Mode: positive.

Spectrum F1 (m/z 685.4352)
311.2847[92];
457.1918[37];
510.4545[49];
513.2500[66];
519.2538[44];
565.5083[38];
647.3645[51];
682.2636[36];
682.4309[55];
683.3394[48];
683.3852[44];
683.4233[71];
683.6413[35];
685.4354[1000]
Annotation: Ion formula probably C42H63NaO4P+. Another ion of the same compound would help confirm this. tR 7.9 min.

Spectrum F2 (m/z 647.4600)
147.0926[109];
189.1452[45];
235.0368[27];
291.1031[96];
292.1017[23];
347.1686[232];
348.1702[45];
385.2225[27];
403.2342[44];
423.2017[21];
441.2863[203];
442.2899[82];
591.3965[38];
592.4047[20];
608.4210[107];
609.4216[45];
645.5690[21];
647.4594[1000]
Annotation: Mass differences fit C4H8 to 591.3965. Ion formula probably C42H64O3P+. The call may need more than this one scan. tR 7.9 min.

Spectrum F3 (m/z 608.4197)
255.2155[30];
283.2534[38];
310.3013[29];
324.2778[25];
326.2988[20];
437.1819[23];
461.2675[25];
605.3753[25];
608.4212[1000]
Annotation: Ion formula probably C31H64NO6P2+. A better scan would help confirm this. tR 7.9 min.

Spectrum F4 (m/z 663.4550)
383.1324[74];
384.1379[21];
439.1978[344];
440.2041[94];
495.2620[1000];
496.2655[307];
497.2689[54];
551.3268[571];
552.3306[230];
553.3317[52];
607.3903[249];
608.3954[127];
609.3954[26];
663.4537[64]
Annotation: Mass differences fit C4H8 to 607.3903. Composition C42H64O4P+; not identified further. A better scan would help confirm this. tR 8.3 min.

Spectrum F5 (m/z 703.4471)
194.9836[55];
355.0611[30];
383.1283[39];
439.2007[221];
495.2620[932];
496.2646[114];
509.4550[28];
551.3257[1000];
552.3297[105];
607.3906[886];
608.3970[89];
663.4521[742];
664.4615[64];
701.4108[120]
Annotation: Ion formula probably C42H65NaO5P+. Confidence 0.87. tR 8.5 min.

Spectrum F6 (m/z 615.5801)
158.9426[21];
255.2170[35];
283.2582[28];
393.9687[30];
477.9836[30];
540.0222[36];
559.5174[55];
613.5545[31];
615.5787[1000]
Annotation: Reads as inorganic or metal-containing ion. Confidence 0.65. tR 8.8 min.

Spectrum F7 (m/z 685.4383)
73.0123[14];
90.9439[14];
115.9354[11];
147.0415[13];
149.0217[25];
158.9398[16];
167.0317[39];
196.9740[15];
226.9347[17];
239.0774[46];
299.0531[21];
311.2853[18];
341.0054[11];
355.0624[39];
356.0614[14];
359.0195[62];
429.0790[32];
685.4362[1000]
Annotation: Ion formula probably C42H63NaO4P+. Another ion of the same compound would help confirm this. tR 8.8 min.

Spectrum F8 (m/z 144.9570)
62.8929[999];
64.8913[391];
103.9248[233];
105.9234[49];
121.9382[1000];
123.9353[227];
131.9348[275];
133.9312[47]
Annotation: Reads as inorganic or metal-containing ion. Confidence 0.80. tR 9.2 min.

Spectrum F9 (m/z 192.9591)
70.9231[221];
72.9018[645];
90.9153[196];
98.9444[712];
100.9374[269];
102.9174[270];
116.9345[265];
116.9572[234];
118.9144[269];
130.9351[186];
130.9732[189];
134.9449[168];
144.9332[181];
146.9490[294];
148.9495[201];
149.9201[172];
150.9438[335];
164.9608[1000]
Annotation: Reads as inorganic or metal-containing ion. Confidence 0.80. tR 9.5 min.

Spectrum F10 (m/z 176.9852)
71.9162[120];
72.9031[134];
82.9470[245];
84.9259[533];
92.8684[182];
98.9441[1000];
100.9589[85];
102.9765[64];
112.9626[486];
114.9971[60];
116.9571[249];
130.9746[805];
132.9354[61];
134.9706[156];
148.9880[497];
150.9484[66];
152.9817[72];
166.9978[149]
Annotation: Reads as inorganic or metal-containing ion. Confidence 0.80. tR 9.5 min.

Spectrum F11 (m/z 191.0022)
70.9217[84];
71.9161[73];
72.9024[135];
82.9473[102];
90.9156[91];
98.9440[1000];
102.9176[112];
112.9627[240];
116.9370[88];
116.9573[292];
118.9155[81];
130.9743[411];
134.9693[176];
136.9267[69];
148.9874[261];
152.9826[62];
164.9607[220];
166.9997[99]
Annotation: Reads as inorganic or metal-containing ion. Confidence 0.80. tR 9.5 min.

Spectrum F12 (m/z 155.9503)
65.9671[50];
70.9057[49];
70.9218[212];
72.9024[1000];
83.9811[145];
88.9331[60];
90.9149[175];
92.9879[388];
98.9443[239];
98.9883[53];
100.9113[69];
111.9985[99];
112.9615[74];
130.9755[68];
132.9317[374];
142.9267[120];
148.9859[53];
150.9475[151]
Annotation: Reads as inorganic or metal-containing ion. Confidence 0.80. tR 9.5 min.

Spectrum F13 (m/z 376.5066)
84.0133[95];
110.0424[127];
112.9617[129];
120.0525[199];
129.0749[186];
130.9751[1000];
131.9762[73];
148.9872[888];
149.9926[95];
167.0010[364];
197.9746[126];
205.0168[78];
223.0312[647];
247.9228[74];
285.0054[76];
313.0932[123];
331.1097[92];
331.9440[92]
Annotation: Reads as inorganic or metal-containing ion. A better scan would help confirm this. Confidence 0.78. tR 9.6 min.

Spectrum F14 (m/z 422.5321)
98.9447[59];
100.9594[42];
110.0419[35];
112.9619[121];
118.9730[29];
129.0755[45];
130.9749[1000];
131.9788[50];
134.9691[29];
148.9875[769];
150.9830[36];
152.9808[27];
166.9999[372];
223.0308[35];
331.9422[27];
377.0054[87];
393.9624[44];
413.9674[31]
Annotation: Reads as inorganic or metal-containing ion. Confidence 0.80. tR 9.7 min.

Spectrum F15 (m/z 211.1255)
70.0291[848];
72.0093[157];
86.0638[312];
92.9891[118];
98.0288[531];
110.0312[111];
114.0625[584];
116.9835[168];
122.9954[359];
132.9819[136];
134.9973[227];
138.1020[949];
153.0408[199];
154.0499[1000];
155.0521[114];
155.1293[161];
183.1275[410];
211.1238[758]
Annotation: No annotation. tR 9.9 min.

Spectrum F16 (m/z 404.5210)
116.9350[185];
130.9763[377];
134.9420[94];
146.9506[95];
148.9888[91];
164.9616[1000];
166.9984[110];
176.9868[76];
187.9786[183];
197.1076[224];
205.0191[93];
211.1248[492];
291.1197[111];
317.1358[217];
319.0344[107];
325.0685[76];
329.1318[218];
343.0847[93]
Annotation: Reads as inorganic or metal-containing ion. A better scan would help confirm this. Confidence 0.77. tR 10.0 min.

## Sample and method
Source: Staphylococcus sp.
Instrument: impact HD
This injection: medium: TSB; setting: human skin isolate; extract: SPE HLB, 100% MeOH elution; material: culture extract of skin isolate
Study: Human Skin Microbiome Isolates
Tags: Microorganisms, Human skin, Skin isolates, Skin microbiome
